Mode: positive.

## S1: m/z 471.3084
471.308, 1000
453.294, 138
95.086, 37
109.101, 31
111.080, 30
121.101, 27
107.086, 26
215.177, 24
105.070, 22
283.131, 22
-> Best ion formula, uncertain: C27H44NaO5+. Confidence 0.74. Retention time: 295 s.
Fragment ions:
95.086 C7H11+
105.070 C8H9+
107.086 C8H11+
109.101 C8H13+
111.080 C7H11O+
121.101 C9H13+
283.131 C16H20NaO3+
471.308 precursor

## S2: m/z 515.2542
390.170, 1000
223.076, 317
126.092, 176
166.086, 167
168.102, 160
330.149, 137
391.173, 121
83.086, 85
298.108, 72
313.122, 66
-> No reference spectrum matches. Candidate ion formulas, none certain: C31H35N2O5+ (75% of fragment height). By mass alone: 126.092 C7H12NO+, 83.086 C6H11+. Retention time: 299 s.

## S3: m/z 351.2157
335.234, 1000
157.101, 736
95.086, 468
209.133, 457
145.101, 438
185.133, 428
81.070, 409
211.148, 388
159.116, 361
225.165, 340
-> Best ion formula, uncertain: C20H31O5+. Confidence 0.74. Retention time: 299 s.
Fragment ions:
81.070 C6H9+
95.086 C7H11+
145.101 C11H13+
157.101 C12H13+
159.116 C12H15+
185.133 C14H17+
225.165 C17H21+

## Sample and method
Sample origin: Rattus norvegicus
Instrument: Q Exactive
Preparation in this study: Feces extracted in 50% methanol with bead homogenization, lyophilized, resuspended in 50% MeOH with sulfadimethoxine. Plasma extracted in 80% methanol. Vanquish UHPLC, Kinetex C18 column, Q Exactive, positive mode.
Extract: methanol-water methanol-water (1:1)
Method: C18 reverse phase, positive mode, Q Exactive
Strain: Sprague Dawley
Time: time point 2
Material: feces
Treatment: control diet
Latitude and longitude as deposited: 42.06 N, 87.67 W
Dataset: ONR Primary - Stool and Plasma
Repository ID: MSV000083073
